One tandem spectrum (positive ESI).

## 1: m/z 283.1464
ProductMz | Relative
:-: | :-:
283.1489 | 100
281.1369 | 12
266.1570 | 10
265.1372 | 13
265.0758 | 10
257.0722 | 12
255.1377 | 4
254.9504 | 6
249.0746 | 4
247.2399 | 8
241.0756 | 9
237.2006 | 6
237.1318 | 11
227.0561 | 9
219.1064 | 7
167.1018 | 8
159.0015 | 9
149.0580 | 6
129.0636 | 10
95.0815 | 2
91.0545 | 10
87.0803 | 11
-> Precursor loses H2O to 265.1372. Small ions: 91.0545 C7H7+. Possible markers: 91.0545 (benzyl or tropylium). No confident formula. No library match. Eluted at 2.6 min.

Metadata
Organism or sample type: Homo sapiens
Acquired on: maXis
Study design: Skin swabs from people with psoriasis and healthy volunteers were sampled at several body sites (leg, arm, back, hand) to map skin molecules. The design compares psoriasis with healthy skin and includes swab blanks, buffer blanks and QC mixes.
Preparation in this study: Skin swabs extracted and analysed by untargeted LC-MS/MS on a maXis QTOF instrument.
Clinical group: psoriasis
Material: skin swab
Data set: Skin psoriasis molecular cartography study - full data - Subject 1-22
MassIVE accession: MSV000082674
